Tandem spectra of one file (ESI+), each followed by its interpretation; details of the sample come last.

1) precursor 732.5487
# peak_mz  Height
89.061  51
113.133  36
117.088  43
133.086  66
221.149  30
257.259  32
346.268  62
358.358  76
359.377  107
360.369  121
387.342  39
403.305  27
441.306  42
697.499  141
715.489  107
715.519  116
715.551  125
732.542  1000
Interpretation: Tentative composition C36H78NO13+. A better scan would help confirm this. Retention time: 472 s.

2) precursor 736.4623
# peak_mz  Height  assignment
245.187  60
257.188  49  C18H25O+
297.231  49
311.234  149  C22H31O+
346.269  146
351.266  121  C25H35O+
365.276  46
419.323  382
437.344  168
479.352  286  C32H47O3+
497.370  45  C25H53O9+
539.375  247
557.373  86
599.390  590  C36H55O7+
659.396  124
659.421  268  C38H59O9+ (loss of C2H7NO2)
659.466  41
736.461  1000  C40H66NO11+ precursor
Interpretation: Tentative composition C40H66NO11+. Retention time: 451 s.

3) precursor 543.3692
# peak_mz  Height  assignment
175.149  39
177.164  143  C13H21+
187.148  64  C14H19+
205.160  64  C14H21O+
239.180  47  C18H23+
345.228  58  C18H33O6+
363.232  59
363.305  44  C27H39+
373.290  121
391.232  47
391.299  575  C28H39O+
401.287  83  C22H41O6+
409.311  101  C28H41O2+
419.294  505
437.306  714  C29H41O3+
447.289  155  C30H39O3+ (loss of C3H12O3)
465.301  1000  C30H41O4+ (loss of C3H10O2)
483.310  201  C30H43O5+ (loss of C3H8O)
Interpretation: Tentative composition C33H51O6+. Likely class: Steroids and steroid derivatives. Retention time: 456 s.

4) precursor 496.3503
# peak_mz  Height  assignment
80.046  164
81.069  82  C6H9+
89.062  29
107.050  63  C7H7O+
111.116  96  C8H15+
225.219  274  C15H29O+
243.234  143  C15H31O2+
299.257  1000  C18H35O3+
299.271  395  C22H35+
Interpretation: Tentatively the lipid MGMG 15:0 (C24H46O9, [M+NH4]+). A better scan would help confirm this. Retention time: 473 s.

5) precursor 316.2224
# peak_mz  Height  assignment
41.046  76
43.059  39
69.072  493
79.053  106
83.086  408  C6H11+
85.101  165  C6H13+
88.075  168  C4H10NO+
97.100  411  C7H13+
106.086  367  C4H12NO2+
119.086  130  C9H11+
123.116  265
235.237  686
281.236  1000
316.227  318  C18H31NNaO2+ precursor
Interpretation: Tentative composition C18H31NNaO2+. Another ion of the same compound would help confirm this. Retention time: 470 s.

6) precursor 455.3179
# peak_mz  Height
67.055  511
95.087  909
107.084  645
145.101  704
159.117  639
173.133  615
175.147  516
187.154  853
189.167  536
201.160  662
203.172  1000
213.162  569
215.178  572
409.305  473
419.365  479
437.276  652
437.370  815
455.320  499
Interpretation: Low-mass fragments fit 173.133 C13H17+, 159.117 C12H15+, 95.087 C7H11+, 67.055 C5H7+. No formula scored well. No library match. Retention time: 466 s.

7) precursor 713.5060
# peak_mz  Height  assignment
163.110  21
186.149  11  C10H20NO2+
196.133  158  C11H18NO2+
210.148  70
214.143  65  C11H20NO3+
228.159  143  C12H22NO3+
292.270  21
314.196  57  C16H28NO5+
324.289  44  C20H38NO2+
328.216  44
527.305  37  C25H43N4O8+
541.347  42  C28H49N2O8+
654.404  67
654.434  26  C34H60N3O9+ (loss of C3H9N)
654.452  67  C36H64NO9+ (loss of CH5N3)
655.422  21  C33H59N4O9+ (loss of C4H10)
678.423  21
713.506  1000  C37H69N4O9+ precursor
Interpretation: Tentative composition C37H69N4O9+. Retention time: 454 s.
Structure candidates for C37H65N3O9 [M+NH4]+, most likely first: CCC(C)C1OC(=O)C(C(C)C)N(C)C(=O)C(C(C)CC)OC(=O)C(C(C)C)N(C)C(=O)C(C(C)CC)OC(=O)C(CC(C)C)N(C)C1=O, p=0.35; something else, p=0.65

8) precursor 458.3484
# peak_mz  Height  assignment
45.037  102
57.073  93
71.088  121
89.059  256
121.065  403  C8H9O+
133.086  241
135.079  67  C9H11O+
163.108  110
165.091  208  C10H13O2+
177.110  70
177.128  51  C12H17O+
209.115  97
247.203  150  C17H27O+
289.260  65
291.229  122
315.180  937  C16H27O6+
440.372  60
441.327  1000
Interpretation: The ion is C25H48NO6+. Likely class: Benzene and substituted derivatives. Retention time: 463 s.

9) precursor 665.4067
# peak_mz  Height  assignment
145.030  224
161.127  138
177.054  814  C10H9O3+
177.162  93
199.147  88  C15H19+
201.165  110  C15H21+
203.179  155  C15H23+
215.184  160
235.170  95  C15H23O2+
324.295  168
383.263  122  C18H39O8+
389.320  153  C29H41+
407.336  564  C22H47O6+
425.337  144
435.327  903  C30H43O2+
453.320  514
647.646  535
665.406  1000  C40H57O8+ precursor
Interpretation: Tentative composition C40H57O8+. Retention time: 467 s.
Structure candidates for C40H56O8 [M+H]+, most likely first: 3-O-trans-Feruloyleuscaphic acid, COc1cc(C=CC(=O)OC2C(O)CC3(C)C(CCC4(C)C3CC=C3C5C(C(=O)O)(CCC(C)C5(C)O)CCC34C)C2(C)C)ccc1O, p=0.14; COc1ccc(C=CC(=O)OC2C(O)CC3(C)C(CCC4(C)C3CC=C3C5C(C)C(C)CC(C(=O)O)C5C(O)CC34C)C2(C)C)cc1O, p=0.04; something else, p=0.82

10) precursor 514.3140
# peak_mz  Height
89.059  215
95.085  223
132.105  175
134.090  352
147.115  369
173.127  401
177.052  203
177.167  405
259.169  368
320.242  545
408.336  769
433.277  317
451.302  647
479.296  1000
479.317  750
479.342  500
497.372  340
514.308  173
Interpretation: Low-mass fragments fit 89.059 C4H9O2+. No formula scored well. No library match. Retention time: 471 s.

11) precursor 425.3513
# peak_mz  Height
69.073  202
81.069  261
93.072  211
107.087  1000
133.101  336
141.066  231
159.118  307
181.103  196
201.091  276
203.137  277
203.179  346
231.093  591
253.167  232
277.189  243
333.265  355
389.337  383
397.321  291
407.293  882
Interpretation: Mass differences fit C2H4 to 397.321. Low-mass fragments fit 159.118 C12H15+, 133.101 C10H13+. No formula scored well. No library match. Retention time: 467 s.

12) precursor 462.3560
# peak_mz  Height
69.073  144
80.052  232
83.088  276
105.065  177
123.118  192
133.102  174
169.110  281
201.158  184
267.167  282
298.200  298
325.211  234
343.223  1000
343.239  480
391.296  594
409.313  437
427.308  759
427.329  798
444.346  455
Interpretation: Tentative composition C28H48NO4+. Retention time: 469 s.

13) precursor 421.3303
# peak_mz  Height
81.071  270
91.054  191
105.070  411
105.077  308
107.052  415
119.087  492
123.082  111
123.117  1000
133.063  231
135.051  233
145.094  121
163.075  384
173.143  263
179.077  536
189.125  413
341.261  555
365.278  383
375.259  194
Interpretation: Low-mass fragments fit 123.082 C8H11O+, 119.087 C9H11+, 105.070 C8H9+, 81.071 C6H9+. No formula scored well. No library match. Retention time: 472 s.

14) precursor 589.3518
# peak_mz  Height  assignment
81.069  40
95.089  129
107.085  137  C8H11+
119.085  240  C9H11+
135.115  154
149.100  161
163.112  84  C11H15O+
187.145  241
285.190  74
293.200  226
403.298  487  C29H39O+
421.310  407  C29H41O2+
431.297  183  C30H39O2+
439.326  92
449.306  280  C30H41O3+
467.315  1000  C30H43O4+
Interpretation: Tentative composition C37H49O6+. Retention time: 474 s.

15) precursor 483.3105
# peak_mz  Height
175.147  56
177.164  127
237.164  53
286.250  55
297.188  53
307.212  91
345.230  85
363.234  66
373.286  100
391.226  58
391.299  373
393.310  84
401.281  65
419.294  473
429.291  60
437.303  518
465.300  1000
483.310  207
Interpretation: Mass differences fit H2O to 465.300, CH2O2 to 437.303, CH2O2 + H2O to 419.294. No formula scored well. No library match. Retention time: 457 s.

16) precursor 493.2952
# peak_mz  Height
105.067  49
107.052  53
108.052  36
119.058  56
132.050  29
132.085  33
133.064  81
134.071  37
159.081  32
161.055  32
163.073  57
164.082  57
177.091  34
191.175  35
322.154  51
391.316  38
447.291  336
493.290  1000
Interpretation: Mass differences fit CH2O2 to 447.291. No formula scored well. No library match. Retention time: 462 s.

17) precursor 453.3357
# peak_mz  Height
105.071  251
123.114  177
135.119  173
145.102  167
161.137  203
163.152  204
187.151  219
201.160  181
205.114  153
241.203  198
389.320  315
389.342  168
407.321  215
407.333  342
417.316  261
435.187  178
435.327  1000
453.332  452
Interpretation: The ion is C30H45O3+. Retention time: 469 s.

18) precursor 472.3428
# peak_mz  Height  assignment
95.086  133  C7H11+
119.085  130  C9H11+
171.115  120
173.133  216  C13H17+
175.145  133
187.153  149
193.167  115
199.150  116
201.165  117  C15H21+
239.182  156
269.146  127
363.296  253
373.292  301  C28H37+ (loss of CH9NO4)
391.296  797  C28H39O+ (loss of CH7NO3)
409.311  1000  C28H41O2+ (loss of CH5NO2)
419.287  112
437.300  333
455.297  234
Interpretation: Tentative composition C29H46NO4+. Retention time: 463 s.

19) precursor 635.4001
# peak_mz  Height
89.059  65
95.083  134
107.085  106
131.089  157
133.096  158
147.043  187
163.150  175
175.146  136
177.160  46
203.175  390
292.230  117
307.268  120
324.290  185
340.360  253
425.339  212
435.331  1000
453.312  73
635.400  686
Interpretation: Low-mass fragments fit 133.096 C5H13N2O2+, 89.059 C4H9O2+. No formula scored well. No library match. Retention time: 470 s.

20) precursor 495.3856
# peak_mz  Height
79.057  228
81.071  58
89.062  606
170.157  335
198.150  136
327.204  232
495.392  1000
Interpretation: Tentative composition C26H55O8+. Another ion of the same compound would help confirm this. Retention time: 472 s.

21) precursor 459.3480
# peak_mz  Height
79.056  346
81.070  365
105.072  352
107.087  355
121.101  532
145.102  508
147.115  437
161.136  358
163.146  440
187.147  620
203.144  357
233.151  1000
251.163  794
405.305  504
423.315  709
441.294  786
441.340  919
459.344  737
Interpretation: Tentative composition C29H47O4+. Some main peaks are unassigned, so the spectrum may be mixed. Retention time: 452 s.

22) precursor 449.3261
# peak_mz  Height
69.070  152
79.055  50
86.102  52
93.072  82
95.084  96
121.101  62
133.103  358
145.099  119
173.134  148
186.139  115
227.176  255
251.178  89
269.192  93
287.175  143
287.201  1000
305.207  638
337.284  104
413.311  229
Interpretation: Likely formula C27H44O5 ([M+H]+, ion C27H45O5+). Retention time: 468 s.

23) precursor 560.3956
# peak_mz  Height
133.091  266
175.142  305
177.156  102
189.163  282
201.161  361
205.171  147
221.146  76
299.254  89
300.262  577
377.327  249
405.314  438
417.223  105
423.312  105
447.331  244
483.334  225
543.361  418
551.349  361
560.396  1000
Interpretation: Tentative composition C33H54NO6+. Another ion of the same compound would help confirm this. Retention time: 460 s.

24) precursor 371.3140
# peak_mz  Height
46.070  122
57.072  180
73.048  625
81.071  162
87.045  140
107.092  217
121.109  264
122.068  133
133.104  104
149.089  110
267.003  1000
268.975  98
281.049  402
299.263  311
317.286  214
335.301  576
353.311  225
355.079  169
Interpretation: Low-mass fragments fit 87.045 C4H7O2+, 81.071 C6H9+. No formula scored well. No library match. Retention time: 467 s.

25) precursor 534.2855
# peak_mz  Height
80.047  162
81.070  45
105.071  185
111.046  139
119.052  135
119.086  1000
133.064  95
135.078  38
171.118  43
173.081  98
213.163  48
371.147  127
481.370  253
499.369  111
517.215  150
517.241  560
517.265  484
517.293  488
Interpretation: Low-mass fragments fit 119.086 C9H11+, 105.071 C8H9+. No formula scored well. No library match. Retention time: 471 s.

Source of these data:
Source given for the study: unidentified soil organisms
Acquired on: TripleTOF 5600
Sample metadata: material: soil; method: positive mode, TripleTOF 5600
Data set: Nitrogen deposition soil samples
MassIVE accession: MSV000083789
